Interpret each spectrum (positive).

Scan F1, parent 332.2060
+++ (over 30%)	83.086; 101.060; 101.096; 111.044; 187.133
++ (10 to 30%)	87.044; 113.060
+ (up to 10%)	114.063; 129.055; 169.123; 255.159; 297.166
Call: Tentative composition C16H30NO6+. Estimated probability 0.76. Eluted at 238 s.
Peak formulas, by exact mass: 187.133 C10H19O3+ | 113.060 C6H9O2+ | 111.044 C6H7O2+ | 101.096 C6H13O+ | 101.060 C5H9O2+ | 87.044 C4H7O2+ | 83.086 C6H11+

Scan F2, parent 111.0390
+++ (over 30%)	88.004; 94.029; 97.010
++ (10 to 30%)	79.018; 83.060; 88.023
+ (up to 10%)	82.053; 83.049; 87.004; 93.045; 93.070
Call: No formula scored well. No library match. Eluted at 233 s.

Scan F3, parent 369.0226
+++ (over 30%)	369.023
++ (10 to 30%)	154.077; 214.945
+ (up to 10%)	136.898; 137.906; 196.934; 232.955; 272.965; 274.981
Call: Likely inorganic or metal-containing ion. Estimated probability 0.80. Eluted at 229 s.

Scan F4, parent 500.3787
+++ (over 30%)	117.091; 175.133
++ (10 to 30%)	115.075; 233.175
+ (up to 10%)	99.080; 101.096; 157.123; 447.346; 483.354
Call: Likely PPG (8), CC(O)COC(C)COC(C)COC(C)COC(C)COC(C)COC(C)COC(C)CO (C24H50O9, [M+NH4]+). Likely class: Organooxygen compounds. Estimated probability 0.77. Eluted at 224 s.
Candidates for C24H50O9 [M+NH4]+, with the chance of each: PPG (8), CC(O)COC(C)COC(C)COC(C)COC(C)COC(C)COC(C)COC(C)CO 0.77 | OCCCOCCCOCCCOCCCOCCCOCCCOCCCOCCCO 0.05 | CC(O)COC(C)COC(C)COC(C)COCC(C)OCC(C)OCC(C)OCC(C)O 0.04 | not listed 0.14
Peak formulas, by exact mass: 483.354 C24H51O9+ (NH3 lost) | 233.175 C12H25O4+ | 175.133 C9H19O3+ | 117.091 C6H13O2+ | 115.075 C6H11O2+

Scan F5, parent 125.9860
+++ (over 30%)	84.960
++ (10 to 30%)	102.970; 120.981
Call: Probably not a sample metabolite as such: calcium adduct ion, CaC3H4NO2+. Estimated probability 0.65. Eluted at 224 s.

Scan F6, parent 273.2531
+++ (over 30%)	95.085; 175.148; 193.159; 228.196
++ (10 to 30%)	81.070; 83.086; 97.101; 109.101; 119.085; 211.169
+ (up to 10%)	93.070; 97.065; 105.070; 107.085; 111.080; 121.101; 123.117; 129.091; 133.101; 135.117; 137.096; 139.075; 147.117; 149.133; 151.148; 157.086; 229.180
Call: Neutral losses: C2H7N to 228.196. Fragments with one fitting formula: 97.101 C7H13+, 83.086 C6H11+. Tentative formulas, best first: C15H33N2O2+, score 0.10. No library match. Eluted at 225 s.

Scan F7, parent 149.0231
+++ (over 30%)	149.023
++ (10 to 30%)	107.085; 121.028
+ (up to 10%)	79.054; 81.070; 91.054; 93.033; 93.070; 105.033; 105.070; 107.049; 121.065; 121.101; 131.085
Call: Ion formula C8H5O3+; adduct and structure open. Eluted at 219 s.

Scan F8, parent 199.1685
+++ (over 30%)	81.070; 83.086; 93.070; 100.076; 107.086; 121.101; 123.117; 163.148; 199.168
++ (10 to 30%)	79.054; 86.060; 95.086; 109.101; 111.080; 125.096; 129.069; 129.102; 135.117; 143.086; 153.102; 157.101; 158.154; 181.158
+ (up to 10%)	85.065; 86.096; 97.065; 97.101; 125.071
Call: Neutral losses: H2O to 181.158, 2 H2O to 163.148. Fragments with one fitting formula: 158.154 C9H20NO+, 129.102 C6H13N2O+, 125.096 C8H13O+, 123.117 C9H15+, 111.080 C7H11O+, 109.101 C8H13+, 97.101 C7H13+, 97.065 C6H9O+, 95.086 C7H11+, 85.065 C5H9O+, 83.086 C6H11+, 81.070 C6H9+. No formula scored well. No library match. Eluted at 237 s.

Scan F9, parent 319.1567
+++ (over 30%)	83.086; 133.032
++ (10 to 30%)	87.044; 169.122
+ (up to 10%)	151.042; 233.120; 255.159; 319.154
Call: Tentative formulas, best first: C15H27O5S+, score 0.87. The first would be C15H26O5S as [M+H]+. Assuming C15H27O5S+: assigned ions: 255.159 C14H23O4+, 169.122 C10H17O2+, 151.042 C5H11O3S+, 133.032 C5H9O2S+, 87.044 C4H7O2+, 83.086 C6H11+. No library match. Eluted at 226 s.

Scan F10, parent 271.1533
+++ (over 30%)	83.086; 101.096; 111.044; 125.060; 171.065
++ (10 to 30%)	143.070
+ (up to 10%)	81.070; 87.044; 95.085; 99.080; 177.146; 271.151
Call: Tentative composition C14H23O5+. Estimated probability 0.61. Eluted at 218 s.
Peak formulas, by exact mass: 271.151 precursor | 171.065 C8H11O4+ | 143.070 C7H11O3+ | 125.060 C7H9O2+ | 111.044 C6H7O2+ | 101.096 C6H13O+ | 95.085 C7H11+ | 87.044 C4H7O2+ | 83.086 C6H11+

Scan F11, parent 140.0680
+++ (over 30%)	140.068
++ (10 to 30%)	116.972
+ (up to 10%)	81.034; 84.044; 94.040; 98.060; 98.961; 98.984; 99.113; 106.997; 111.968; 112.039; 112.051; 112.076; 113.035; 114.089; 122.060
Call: Fragments with one fitting formula: 112.051 C4H6N3O+, 98.060 C5H8NO+. No formula scored well. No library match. Eluted at 248 s.

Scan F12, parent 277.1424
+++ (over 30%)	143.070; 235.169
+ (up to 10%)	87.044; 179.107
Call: Tentative composition C16H21O4+. May be an in-source fragment. Estimated probability 0.87. Eluted at 246 s.
Peak formulas, by exact mass: 179.107 C11H15O2+ (C5H6O2 lost) | 143.070 C7H11O3+ | 87.044 C4H7O2+

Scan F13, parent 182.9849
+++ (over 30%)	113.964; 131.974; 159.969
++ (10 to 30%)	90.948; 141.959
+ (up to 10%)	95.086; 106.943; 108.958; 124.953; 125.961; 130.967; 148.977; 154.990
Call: Likely inorganic or metal-containing ion. Estimated probability 0.80. Eluted at 250 s.

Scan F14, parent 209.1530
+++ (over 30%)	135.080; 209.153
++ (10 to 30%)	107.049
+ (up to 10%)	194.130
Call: Likely formula C13H20O2 ([M+H]+, ion C13H21O2+). Estimated probability 0.89. Eluted at 246 s.
Peak formulas, by exact mass: 209.153 precursor | 135.080 C9H11O+ (C4H10O lost) | 107.049 C7H7O+

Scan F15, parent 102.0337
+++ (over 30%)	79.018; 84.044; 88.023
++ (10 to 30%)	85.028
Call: Ion formula C7H4N+; adduct and structure open. This ion alone may not settle the call. Some main peaks are unassigned, so the spectrum may be mixed. Eluted at 222 s.

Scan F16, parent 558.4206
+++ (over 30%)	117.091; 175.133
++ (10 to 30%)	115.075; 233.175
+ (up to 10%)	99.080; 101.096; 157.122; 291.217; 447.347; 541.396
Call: Tentatively PPG (9), CC(O)COC(C)COC(C)COC(C)COC(C)COC(C)COC(C)COC(C)COC(C)CO (C27H56O10, [M+NH4]+). Likely class: Organooxygen compounds. Estimated probability 0.67. Eluted at 240 s.
Candidates for C27H56O10 [M+NH4]+, with the chance of each: PPG (9), CC(O)COC(C)COC(C)COC(C)COC(C)COC(C)COC(C)COC(C)COC(C)CO 0.67 | not listed 0.33
Peak formulas, by exact mass: 291.217 C15H31O5+ | 233.175 C12H25O4+ | 175.133 C9H19O3+ | 117.091 C6H13O2+ | 115.075 C6H11O2+ | 101.096 C6H13O+ | 99.080 C6H11O+

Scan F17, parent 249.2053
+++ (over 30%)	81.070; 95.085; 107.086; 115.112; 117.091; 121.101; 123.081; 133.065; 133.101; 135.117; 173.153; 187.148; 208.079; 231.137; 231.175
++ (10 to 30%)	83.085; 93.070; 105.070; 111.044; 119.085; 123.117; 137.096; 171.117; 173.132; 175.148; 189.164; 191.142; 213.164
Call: Tentative composition C13H29O4+. Estimated probability 0.59. Eluted at 227 s.
Peak formulas, by exact mass: 173.153 C10H21O2+ (C3H8O2 lost) | 135.117 C10H15+ | 133.101 C10H13+ | 123.117 C9H15+ | 123.081 C8H11O+ | 121.101 C9H13+ | 119.085 C9H11+ | 117.091 C6H13O2+ | 115.112 C7H15O+ | 107.086 C8H11+ | 105.070 C8H9+ | 95.085 C7H11+ | 93.070 C7H9+ | 83.085 C6H11+ | 81.070 C6H9+

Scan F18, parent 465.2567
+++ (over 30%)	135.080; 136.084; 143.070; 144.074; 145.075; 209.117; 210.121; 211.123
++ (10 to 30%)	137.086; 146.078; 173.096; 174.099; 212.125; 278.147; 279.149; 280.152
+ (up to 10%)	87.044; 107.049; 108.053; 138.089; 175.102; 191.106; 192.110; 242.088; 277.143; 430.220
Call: Fragments with one fitting formula: 143.070 C7H11O3+, 135.080 C9H11O+, 87.044 C4H7O2+. No formula scored well. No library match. Eluted at 247 s.

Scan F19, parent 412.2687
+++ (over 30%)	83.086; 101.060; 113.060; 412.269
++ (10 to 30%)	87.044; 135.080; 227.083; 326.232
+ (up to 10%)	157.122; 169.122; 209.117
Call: Tentative composition C22H38NO6+. Estimated probability 0.79. Eluted at 231 s.
Peak formulas, by exact mass: 412.269 precursor | 326.232 C18H32NO4+ (C4H6O2 lost) | 209.117 C12H17O3+ | 169.122 C10H17O2+ | 157.122 C9H17O2+ | 135.080 C9H11O+ | 113.060 C6H9O2+ | 101.060 C5H9O2+ | 87.044 C4H7O2+ | 83.086 C6H11+

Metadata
Source: Homo sapiens
Acquired on: Q Exactive
Sample: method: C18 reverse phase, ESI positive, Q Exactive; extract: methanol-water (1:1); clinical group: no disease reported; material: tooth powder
Project: phase2 1000 teeth
